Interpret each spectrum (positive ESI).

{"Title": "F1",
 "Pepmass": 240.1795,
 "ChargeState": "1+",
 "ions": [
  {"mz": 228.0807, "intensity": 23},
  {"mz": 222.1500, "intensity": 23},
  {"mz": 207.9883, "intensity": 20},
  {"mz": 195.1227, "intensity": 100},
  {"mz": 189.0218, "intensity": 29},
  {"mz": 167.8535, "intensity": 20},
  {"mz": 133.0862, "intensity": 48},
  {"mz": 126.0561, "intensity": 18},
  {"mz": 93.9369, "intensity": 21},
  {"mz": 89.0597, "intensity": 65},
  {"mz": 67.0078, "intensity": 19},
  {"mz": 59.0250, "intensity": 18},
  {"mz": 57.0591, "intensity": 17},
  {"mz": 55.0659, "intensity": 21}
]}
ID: Composition C10H26NO5+; not identified further. This scan alone may not settle the call. tR 1582 s.

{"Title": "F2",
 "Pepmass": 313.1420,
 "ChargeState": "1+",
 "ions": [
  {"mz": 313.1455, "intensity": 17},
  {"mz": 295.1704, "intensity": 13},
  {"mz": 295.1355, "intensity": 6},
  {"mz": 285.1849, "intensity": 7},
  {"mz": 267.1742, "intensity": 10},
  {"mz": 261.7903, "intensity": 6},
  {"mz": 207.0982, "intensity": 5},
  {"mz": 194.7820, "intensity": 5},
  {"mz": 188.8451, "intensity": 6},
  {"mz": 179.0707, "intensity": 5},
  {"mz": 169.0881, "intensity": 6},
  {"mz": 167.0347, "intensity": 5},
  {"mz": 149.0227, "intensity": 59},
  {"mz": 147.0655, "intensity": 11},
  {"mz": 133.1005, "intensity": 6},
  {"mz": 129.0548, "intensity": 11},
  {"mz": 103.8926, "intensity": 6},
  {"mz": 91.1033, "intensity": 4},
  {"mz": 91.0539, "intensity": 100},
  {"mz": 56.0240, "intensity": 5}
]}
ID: [M+H]+ of C19H20O4; a weak lead is Benzyl butyl phthalate, CCCCOC(=O)c1ccccc1C(=O)OCc1ccccc1 or something close to it. This scan alone may not settle the call. tR 1589 s.
Assigned peaks: 91.0539 C7H7+ | 129.0548 C6H9O3+ | 133.1005 C10H13+ | 147.0655 C6H11O4+ | 149.0227 C8H5O3+ | 179.0707 C10H11O3+ | 313.1455 precursor
Possible structures for C19H20O4 [M+H]+ (probability): Benzyl butyl phthalate, CCCCOC(=O)c1ccccc1C(=O)OCc1ccccc1: 52% | not listed: 48%

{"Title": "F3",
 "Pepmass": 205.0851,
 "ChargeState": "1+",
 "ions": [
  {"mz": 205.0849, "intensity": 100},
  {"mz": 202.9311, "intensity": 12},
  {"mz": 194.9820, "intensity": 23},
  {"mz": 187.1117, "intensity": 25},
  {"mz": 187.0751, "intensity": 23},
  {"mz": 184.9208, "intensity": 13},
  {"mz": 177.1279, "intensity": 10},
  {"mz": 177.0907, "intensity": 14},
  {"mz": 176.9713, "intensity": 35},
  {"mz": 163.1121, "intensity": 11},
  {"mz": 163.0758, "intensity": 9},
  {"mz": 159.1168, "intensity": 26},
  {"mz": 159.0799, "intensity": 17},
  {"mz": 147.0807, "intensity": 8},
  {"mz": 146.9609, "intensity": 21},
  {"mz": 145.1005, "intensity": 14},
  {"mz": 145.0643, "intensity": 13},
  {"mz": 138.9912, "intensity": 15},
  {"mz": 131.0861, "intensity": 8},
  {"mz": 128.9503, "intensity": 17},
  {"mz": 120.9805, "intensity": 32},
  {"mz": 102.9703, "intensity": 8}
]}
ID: Best ion formula, uncertain: C12H13O3+. This scan alone may not settle the call. tR 1583 s.

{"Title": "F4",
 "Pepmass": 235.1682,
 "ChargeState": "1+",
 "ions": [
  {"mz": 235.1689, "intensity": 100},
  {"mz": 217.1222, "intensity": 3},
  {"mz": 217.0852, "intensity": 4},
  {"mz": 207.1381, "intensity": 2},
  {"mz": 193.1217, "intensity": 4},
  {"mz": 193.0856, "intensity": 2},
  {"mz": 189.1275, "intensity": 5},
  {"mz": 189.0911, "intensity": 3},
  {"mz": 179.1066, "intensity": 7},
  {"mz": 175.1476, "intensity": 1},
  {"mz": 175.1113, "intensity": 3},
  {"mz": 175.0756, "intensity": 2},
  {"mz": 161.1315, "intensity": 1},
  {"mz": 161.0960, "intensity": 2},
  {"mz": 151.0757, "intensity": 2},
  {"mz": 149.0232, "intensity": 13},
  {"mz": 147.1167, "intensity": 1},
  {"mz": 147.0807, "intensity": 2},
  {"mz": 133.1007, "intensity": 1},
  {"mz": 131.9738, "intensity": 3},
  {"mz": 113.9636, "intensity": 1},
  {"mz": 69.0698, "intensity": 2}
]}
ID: Composition C15H23O2+; not identified further. tR 1598 s.
Assigned peaks: 69.0698 C5H9+ | 133.1007 C10H13+ | 147.0807 C10H11O+ (C5H12O lost) | 147.1167 C11H15+ (C4H8O2 lost) | 151.0757 C9H11O2+ (C6H12 lost) | 161.0960 C11H13O+ (C4H10O lost) | 161.1315 C12H17+ (C3H6O2 lost) | 175.1113 C12H15O+ (C3H8O lost) | 175.1476 C13H19+ (C2H4O2 lost) | 179.1066 C11H15O2+ (C4H8 lost) | 189.1275 C13H17O+ (C2H6O lost) | 193.1217 C12H17O2+ (C3H6 lost) | 207.1381 C13H19O2+ (C2H4 lost) | 235.1689 precursor

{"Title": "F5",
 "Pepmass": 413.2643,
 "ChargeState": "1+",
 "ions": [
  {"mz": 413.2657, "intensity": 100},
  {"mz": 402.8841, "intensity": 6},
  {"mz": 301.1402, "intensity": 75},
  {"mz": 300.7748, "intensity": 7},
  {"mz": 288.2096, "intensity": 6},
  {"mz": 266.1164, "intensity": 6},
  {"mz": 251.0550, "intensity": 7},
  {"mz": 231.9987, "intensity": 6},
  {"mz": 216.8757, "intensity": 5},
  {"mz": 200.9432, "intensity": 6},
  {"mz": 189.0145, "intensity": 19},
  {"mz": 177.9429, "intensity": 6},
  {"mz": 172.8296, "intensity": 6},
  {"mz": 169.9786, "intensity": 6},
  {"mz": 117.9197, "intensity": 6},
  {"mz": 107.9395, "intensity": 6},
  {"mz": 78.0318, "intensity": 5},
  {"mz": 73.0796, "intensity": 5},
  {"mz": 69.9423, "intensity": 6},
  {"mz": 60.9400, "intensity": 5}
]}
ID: [M+Na]+ of C24H38O4; a weak lead is Diisooctyl phthalate, CC(C)CCCCCOC(=O)c1ccccc1C(=O)OCCCCCC(C)C or something close to it. Class: Benzene and substituted derivatives. tR 1587 s.
Assigned peaks: 189.0145 C8H6NaO4+ | 301.1402 C16H22NaO4+ | 413.2657 precursor
Possible structures for C24H38O4 [M+Na]+ (probability): Dioctyl Phthalate, CCCCCCCCOC(=O)c1ccccc1C(=O)OCCCCCCCC: 30% | Diisooctyl phthalate, CC(C)CCCCCOC(=O)c1ccccc1C(=O)OCCCCCC(C)C: 10% | not listed: 60%

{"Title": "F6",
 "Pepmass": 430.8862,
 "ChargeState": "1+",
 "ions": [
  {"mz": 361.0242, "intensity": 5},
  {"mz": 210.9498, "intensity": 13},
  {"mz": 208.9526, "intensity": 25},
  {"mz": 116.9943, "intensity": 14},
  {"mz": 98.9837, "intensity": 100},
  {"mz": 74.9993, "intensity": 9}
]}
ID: Likely inorganic or metal-containing ion. tR 1594 s.

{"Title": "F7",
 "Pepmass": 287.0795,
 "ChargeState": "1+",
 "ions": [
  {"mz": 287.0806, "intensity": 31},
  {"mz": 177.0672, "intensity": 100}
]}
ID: Likely CCC1(COP(C)(=O)OC)COP(C)(=O)OC1 (C9H20O6P2, [M+H]+). This scan alone may not settle the call. tR 1596 s.
Assigned peaks: 177.0672 C7H14O3P+ | 287.0806 precursor
Possible structures for C9H20O6P2 [M+H]+ (probability): CCC1(COP(C)(=O)OC)COP(C)(=O)OC1: 73% | not listed: 27%

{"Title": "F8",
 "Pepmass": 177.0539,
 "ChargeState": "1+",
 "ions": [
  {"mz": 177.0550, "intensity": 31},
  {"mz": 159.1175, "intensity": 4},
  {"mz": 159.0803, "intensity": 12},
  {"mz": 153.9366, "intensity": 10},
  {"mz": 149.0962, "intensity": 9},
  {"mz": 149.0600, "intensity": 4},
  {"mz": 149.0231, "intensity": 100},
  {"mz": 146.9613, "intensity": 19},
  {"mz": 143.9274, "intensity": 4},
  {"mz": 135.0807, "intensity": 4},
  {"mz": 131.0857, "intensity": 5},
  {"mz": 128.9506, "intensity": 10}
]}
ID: Best ion formula, uncertain: C10H9O3+. tR 1585 s.
Assigned peaks: 149.0231 C8H5O3+ (C2H4 lost) | 149.0600 C9H9O2+ (CO lost) | 177.0550 precursor
Possible structures for C10H10O4 [M+H-H2O]+ (probability): Monoethyl phthalate, CCOC(=O)c1ccccc1C(=O)O: 17% | not listed: 83%

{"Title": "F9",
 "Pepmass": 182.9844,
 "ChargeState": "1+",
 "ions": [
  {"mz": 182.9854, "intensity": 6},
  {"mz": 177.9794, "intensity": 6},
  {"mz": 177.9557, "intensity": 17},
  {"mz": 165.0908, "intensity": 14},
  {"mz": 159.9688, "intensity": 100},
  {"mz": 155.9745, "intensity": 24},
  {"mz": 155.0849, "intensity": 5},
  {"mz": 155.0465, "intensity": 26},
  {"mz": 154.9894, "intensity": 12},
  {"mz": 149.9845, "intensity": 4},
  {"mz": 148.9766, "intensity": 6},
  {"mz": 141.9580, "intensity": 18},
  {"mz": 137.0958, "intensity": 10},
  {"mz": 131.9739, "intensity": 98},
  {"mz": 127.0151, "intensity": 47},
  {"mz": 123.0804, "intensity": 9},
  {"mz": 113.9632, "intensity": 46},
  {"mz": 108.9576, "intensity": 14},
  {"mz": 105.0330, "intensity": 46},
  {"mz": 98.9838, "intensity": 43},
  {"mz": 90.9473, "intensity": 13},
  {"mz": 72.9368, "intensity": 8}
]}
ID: Likely inorganic or metal-containing ion. tR 1594 s.

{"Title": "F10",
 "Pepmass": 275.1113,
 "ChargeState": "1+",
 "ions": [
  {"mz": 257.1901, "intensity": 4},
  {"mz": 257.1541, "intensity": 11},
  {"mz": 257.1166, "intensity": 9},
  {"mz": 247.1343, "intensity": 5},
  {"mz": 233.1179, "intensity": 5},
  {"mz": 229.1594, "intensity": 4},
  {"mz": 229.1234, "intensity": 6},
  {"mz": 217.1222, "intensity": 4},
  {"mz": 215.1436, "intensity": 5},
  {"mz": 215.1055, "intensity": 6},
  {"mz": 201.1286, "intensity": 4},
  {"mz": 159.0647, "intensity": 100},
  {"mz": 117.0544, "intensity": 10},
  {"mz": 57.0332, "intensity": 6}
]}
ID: Best ion formula, uncertain: C12H19O7+. tR 1588 s.
Assigned peaks: 57.0332 C3H5O+ | 117.0544 C5H9O3+ | 159.0647 C7H11O4+
Possible structures for C12H18O7 [M+H]+ (probability): 2,3-diacetyloxypropyl 4-oxopentanoate, CC(=O)CCC(=O)OCC(COC(C)=O)OC(C)=O: 9% | CC(=O)CCC(=O)OC(COC(C)=O)COC(C)=O (in silico): 8% | not listed: 83%

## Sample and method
Source given for the study: environmental samples
Instrument: LTQ Orbitrap Elite
Sample: material: bulk seawater dissolved organic matter; extract: solid phase extraction, PPL 200 mg
Project: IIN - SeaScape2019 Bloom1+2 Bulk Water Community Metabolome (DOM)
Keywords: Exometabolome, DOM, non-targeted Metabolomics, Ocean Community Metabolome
